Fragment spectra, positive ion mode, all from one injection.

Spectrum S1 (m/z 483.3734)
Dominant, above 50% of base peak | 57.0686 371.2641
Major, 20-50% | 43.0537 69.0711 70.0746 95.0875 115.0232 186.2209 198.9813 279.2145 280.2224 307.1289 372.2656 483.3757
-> Low-mass fragments fit 43.0537 C3H7+. RT 512 s.

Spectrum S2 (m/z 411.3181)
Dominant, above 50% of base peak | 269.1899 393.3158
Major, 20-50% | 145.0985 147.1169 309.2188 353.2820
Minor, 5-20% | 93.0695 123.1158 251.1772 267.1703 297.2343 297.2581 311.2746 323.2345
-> Low-mass fragments fit 147.1169 C11H15+, 93.0695 C7H9+. RT 520 s.

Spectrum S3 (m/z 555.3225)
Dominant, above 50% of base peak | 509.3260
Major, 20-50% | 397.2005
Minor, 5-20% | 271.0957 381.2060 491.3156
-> Ranked ion formulas (unconfirmed): C33H48O5P+, score 0.11. RT 526 s.

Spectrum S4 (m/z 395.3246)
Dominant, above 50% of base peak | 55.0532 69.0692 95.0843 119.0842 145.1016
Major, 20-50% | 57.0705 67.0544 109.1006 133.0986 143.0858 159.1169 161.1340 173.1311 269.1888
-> Low-mass fragments fit 159.1169 C12H15+, 145.1016 C11H13+, 143.0858 C11H11+, 109.1006 C8H13+, 69.0692 C5H9+, 67.0544 C5H7+, 57.0705 C4H9+, 55.0532 C4H7+. Ranked ion formulas (unconfirmed): C23H43N2O3+, score 0.36. RT 539 s.

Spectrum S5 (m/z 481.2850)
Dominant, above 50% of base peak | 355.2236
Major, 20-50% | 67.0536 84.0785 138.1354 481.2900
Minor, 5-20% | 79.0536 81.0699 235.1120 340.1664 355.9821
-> Low-mass fragments fit 81.0699 C6H9+, 79.0536 C6H7+, 67.0536 C5H7+. RT 541 s.

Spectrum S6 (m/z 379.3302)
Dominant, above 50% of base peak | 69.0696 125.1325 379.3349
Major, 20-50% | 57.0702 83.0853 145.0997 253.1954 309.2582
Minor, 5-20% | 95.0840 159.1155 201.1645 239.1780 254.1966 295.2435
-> Low-mass fragments fit 125.1325 C9H17+, 83.0853 C6H11+, 69.0696 C5H9+, 57.0702 C4H9+. Ranked ion formulas (unconfirmed): C23H43N2O2+, score 0.49. RT 555 s.

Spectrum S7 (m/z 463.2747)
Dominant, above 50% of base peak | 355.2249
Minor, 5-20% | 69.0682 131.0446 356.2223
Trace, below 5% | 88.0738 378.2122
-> Tentative composition C29H36FN2O2+. This scan alone may not settle the call. Much of the strong signal is not assigned to this ion. RT 568 s.

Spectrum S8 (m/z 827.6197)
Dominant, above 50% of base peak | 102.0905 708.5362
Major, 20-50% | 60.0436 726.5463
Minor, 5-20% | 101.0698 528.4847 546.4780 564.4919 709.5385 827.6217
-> Low-mass fragments fit 101.0698 C4H9N2O+, 60.0436 C2H6NO+. RT 585 s.

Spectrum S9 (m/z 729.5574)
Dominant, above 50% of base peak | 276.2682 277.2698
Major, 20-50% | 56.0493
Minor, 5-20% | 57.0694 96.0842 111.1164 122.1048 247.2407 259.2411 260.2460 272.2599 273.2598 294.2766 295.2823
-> Likely the lipid HexCer 34:3;O3 (C40H73NO9, [M+NH4]+). RT 589 s.
Peaks: 56.0493 C3H6N+; 57.0694 C4H9+; 111.1164 C8H15+; 247.2407 C18H31+; 259.2411 C19H31+; 276.2682 C19H34N+

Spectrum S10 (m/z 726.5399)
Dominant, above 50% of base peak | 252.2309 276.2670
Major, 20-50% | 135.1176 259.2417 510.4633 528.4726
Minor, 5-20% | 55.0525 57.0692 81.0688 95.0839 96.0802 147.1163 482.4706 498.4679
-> Low-mass fragments fit 147.1163 C11H15+, 135.1176 C10H15+, 96.0802 C6H10N+, 57.0692 C4H9+. RT 590 s.

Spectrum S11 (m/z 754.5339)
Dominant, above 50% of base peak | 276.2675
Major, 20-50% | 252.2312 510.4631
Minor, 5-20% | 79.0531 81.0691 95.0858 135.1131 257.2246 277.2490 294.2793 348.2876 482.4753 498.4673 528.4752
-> Low-mass fragments fit 95.0858 C7H11+, 81.0691 C6H9+. Ranked ion formulas (unconfirmed): C40H78NNaO8P+, score 0.15. RT 599 s.

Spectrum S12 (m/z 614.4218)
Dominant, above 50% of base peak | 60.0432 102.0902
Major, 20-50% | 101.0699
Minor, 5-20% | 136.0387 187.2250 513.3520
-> Low-mass fragments fit 101.0699 C4H9N2O+, 60.0432 C2H6NO+. RT 600 s.

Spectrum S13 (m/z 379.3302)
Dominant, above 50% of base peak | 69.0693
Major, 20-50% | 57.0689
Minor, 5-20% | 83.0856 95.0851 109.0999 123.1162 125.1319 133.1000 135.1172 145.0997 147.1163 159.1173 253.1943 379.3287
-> Ranked ion formulas (unconfirmed): C23H43N2O2+, score 0.56. Top candidate: [M+H]+ of C23H42N2O2. Assuming C23H43N2O2+: peaks explained: 159.1173 C12H15+, 147.1163 C11H15+, 135.1172 C10H15+, 133.1000 C10H13+, 125.1319 C9H17+, 123.1162 C9H15+, 109.0999 C8H13+, 95.0851 C7H11+, 83.0856 C6H11+, 69.0693 C5H9+, 57.0689 C4H9+. RT 617 s.

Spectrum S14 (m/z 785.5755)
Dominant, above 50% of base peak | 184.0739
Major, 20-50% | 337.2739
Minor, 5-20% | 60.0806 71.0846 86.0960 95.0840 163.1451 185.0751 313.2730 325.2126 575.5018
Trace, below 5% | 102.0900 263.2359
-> Low-mass fragments fit 86.0960 C5H12N+, 71.0846 C5H11+, 60.0806 C3H10N+. RT 630 s.

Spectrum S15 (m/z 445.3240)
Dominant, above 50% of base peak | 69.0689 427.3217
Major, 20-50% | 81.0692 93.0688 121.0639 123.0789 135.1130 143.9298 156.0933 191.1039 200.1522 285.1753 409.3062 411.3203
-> Low-mass fragments fit 81.0692 C6H9+, 69.0689 C5H9+. RT 635 s.

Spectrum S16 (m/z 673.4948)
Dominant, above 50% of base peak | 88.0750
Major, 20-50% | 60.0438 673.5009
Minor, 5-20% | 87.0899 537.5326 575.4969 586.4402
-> Low-mass fragments fit 88.0750 C4H10NO+, 60.0438 C2H6NO+. RT 642 s.

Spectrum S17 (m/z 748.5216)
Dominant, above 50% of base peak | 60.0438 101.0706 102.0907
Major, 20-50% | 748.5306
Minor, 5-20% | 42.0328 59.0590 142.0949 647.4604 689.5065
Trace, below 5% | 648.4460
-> Low-mass fragments fit 101.0706 C4H9N2O+, 60.0438 C2H6NO+, 42.0328 C2H4N+. RT 645 s.

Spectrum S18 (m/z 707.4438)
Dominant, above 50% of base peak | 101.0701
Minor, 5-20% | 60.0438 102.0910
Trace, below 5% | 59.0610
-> Low-mass fragments fit 101.0701 C4H9N2O+, 60.0438 C2H6NO+. RT 646 s.

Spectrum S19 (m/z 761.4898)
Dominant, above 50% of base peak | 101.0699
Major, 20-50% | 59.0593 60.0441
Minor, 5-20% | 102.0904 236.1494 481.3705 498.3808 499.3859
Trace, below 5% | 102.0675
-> Low-mass fragments fit 101.0699 C4H9N2O+, 60.0441 C2H6NO+, 59.0593 C2H7N2+. RT 654 s.

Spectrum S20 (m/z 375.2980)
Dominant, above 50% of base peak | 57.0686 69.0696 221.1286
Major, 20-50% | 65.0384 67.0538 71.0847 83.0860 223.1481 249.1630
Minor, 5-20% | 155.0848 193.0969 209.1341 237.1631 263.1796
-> Low-mass fragments fit 155.0848 C12H11+, 83.0860 C6H11+, 71.0847 C5H11+, 69.0696 C5H9+, 67.0538 C5H7+, 65.0384 C5H5+. RT 668 s.

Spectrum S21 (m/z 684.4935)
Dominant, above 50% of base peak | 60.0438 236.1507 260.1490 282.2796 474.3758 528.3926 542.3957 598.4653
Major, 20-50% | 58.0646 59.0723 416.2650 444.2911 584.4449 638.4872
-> Neutral losses: CH2O2 to 638.4872. Low-mass fragments fit 60.0438 C2H6NO+, 58.0646 C3H8N+. RT 686 s.

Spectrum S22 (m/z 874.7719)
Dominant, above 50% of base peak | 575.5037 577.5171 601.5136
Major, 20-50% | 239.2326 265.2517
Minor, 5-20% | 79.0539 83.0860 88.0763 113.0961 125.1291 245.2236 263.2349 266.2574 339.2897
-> Low-mass fragments fit 88.0763 C4H10NO+, 83.0860 C6H11+, 79.0539 C6H7+. RT 748 s.

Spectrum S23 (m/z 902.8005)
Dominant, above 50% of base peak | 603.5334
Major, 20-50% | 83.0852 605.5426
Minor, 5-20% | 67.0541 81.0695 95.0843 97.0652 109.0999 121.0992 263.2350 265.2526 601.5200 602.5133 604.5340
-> Low-mass fragments fit 97.0652 C6H9O+, 83.0852 C6H11+, 81.0695 C6H9+, 67.0541 C5H7+. RT 769 s.

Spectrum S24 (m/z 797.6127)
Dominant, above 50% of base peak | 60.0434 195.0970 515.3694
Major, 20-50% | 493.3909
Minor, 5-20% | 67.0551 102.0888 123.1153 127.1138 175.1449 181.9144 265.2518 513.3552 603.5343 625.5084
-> Low-mass fragments fit 67.0551 C5H7+, 60.0434 C2H6NO+. RT 776 s.

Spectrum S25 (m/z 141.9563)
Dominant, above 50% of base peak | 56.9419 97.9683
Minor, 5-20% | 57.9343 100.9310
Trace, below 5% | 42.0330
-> Reads as inorganic or metal-containing ion. RT 808 s.

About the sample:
Organism: Penicillium atrosanguineum
Acquired on: 6545 Q-TOF LC/MS
Preparation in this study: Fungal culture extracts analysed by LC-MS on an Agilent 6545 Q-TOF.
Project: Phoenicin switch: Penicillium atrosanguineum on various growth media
